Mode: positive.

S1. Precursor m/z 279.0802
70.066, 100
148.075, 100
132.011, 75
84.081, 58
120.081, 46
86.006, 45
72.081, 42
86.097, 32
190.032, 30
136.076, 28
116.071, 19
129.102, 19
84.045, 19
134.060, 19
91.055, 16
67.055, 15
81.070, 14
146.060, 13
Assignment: [M+H]+ of C13H14N2O3S; best candidate, uncertain: O=C(O)C1CSC(Cc2c[nH]c3ccc(O)cc23)N1. A better scan would help confirm this. (p = 0.64). It comes off at 0.9 min.
Candidates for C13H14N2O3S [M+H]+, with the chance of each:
  O=C(O)C1CSC(Cc2c[nH]c3ccc(O)cc23)N1 (64%)
  none of these (36%)

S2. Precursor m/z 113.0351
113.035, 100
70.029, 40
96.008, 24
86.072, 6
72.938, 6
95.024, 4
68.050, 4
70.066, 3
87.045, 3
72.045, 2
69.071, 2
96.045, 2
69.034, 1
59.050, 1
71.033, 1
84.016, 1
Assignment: Precursor loses NH3 to 96.008, H2O to 95.024, HNCO to 70.029. Fragment formulas: 96.008 C4H2NO2+, 95.024 C4H3N2O+, 70.029 C3H4NO+. [M+H]+ of C4H4N2O2, probably Uracil, O=c1cc[nH]c(=O)[nH]1. (p = 0.75). It comes off at 1.0 min.
Candidates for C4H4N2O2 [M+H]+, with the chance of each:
  Uracil, O=c1cc[nH]c(=O)[nH]1 (75%)
  none of these (25%)

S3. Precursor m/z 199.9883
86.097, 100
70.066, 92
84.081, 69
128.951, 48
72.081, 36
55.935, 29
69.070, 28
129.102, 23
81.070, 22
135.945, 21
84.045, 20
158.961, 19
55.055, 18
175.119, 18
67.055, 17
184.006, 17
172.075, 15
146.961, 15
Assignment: Reads as inorganic or metal-containing ion. A better scan would help confirm this. (p = 0.78). It comes off at 1.0 min.

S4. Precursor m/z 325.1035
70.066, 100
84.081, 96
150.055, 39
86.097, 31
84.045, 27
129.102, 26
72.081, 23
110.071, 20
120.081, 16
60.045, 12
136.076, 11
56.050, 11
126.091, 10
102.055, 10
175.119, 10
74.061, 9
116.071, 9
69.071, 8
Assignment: Tentative formulas, best first: C14H17N2O7+ (score 0.62, explains 92%). If right, neutral C14H16N2O7, [M+H]+. Assuming C14H17N2O7+: fragment formulas: 150.055 C8H8NO2+, 84.081 C5H10N+, 70.066 C4H8N+. It comes off at 1.0 min.

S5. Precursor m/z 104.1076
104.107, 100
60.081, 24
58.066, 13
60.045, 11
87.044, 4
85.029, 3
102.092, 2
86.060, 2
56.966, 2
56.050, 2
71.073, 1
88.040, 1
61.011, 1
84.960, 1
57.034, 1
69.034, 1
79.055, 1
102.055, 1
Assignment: Precursor loses C2H6O to 58.066. Ion formula probably C5H14NO+. (p = 0.83). It comes off at 1.0 min.

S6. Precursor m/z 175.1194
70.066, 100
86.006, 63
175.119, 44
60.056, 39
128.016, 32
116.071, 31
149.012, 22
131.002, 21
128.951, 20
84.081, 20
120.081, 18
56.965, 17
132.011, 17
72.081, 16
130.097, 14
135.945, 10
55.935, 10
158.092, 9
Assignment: Precursor loses CH3NO to 130.097. Main product ions: 116.071 C5H10NO2+, 70.066 C4H8N+. [M+H]+ of C6H14N4O2, probably Arginine, NC(N)=NCCCC(N)C(=O)O. It comes off at 1.0 min.

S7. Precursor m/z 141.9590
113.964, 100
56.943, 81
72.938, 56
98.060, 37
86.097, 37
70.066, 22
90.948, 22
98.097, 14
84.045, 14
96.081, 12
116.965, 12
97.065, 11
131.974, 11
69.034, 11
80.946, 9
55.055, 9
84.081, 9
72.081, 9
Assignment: Likely iron adduct ion: FeC3H4NO2+. (p = 0.97). It comes off at 0.9 min.

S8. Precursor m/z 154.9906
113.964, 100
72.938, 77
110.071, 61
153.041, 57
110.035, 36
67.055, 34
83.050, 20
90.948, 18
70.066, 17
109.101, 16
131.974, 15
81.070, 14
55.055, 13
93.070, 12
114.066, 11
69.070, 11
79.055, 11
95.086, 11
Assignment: Likely iron adduct ion: FeC4H7N2O+. (p = 0.94). It comes off at 1.0 min.

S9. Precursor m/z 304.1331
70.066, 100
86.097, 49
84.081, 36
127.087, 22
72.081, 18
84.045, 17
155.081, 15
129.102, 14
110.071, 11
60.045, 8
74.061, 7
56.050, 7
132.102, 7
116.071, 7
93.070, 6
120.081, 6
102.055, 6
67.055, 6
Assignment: Tentative formulas, best first: C20H18NO2+ (score 0.60, explains 76%); C12H22N3O4S+ (score 0.27, explains 100%). If right, neutral C20H17NO2, [M+H]+. Assuming C20H18NO2+: fragments: 84.081 C5H10N+, 72.081 C4H10N+, 70.066 C4H8N+. It comes off at 0.9 min.

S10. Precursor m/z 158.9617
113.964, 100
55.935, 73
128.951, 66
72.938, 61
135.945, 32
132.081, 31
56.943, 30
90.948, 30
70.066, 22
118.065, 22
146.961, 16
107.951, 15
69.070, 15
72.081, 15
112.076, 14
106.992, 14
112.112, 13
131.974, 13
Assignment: Reads as inorganic or metal-containing ion. (p = 0.80). It comes off at 1.0 min.

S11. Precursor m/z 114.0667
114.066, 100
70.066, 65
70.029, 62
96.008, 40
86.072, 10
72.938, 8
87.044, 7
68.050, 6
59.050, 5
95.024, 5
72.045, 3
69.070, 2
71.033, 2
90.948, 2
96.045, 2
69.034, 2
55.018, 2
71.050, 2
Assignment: Precursor loses CO to 86.072. Peaks explained: 86.072 C3H8N3+, 70.029 C3H4NO+, 59.050 C3H7O+. Ion formula probably C4H8N3O+. It comes off at 0.9 min.

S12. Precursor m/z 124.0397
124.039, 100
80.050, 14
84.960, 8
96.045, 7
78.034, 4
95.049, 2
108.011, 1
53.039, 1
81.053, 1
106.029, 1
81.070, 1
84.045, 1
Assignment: Precursor loses CO to 96.045, CO2 to 80.050, CH2O2 to 78.034. Fragments: 96.045 C5H6NO+, 80.050 C5H6N+, 78.034 C5H4N+, 53.039 C4H5+. [M+H]+ of C6H5NO2; probably nicotinic acid, O=C(O)c1cccnc1 or a near isomer. (p = 0.71). It comes off at 1.0 min.
Candidates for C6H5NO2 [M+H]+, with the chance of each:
  nicotinic acid, O=C(O)c1cccnc1 (46%)
  none of these (54%)

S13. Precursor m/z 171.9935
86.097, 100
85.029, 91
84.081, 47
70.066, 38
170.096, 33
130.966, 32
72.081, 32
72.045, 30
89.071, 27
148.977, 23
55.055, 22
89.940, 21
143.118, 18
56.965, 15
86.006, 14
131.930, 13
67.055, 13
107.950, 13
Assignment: Reads as inorganic or metal-containing ion. A better scan would help confirm this. (p = 0.78). It comes off at 0.8 min.

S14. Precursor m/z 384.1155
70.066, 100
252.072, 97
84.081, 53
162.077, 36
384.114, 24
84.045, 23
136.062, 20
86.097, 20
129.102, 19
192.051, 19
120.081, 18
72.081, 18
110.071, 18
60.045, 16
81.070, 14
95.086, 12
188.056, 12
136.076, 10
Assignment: Fragments: 136.062 C5H6N5+, 129.102 C6H13N2O+, 86.097 C5H12N+, 84.081 C5H10N+, 84.045 C4H6NO+, 70.066 C4H8N+. [M+H]+ of C14H17N5O8, probably S-N6-succinyladenosine, O=C(O)CC(Nc1ncnc2c1ncn2C1OC(CO)C(O)C1O)C(=O)O. (p = 0.86). It comes off at 1.0 min.
Candidates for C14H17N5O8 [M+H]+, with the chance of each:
  S-N6-succinyladenosine, O=C(O)CC(Nc1ncnc2c1ncn2C1OC(CO)C(O)C1O)C(=O)O (86%)
  none of these (14%)

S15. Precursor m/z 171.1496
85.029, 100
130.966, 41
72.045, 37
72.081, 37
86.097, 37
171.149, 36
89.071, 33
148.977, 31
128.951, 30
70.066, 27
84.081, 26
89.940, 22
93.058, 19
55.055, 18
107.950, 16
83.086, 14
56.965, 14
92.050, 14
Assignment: Ion formula probably C9H19N2O+. A better scan would help confirm this. It comes off at 1.0 min.

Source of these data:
Sample origin: Mus musculus
Mass spectrometer: Q Exactive Plus
Intestine segment position: A
Material: large intestine tissue
Treatment: vehicle
Time: 10 days of treatment
Health: acute Chagas disease (T. cruzi infected)
Data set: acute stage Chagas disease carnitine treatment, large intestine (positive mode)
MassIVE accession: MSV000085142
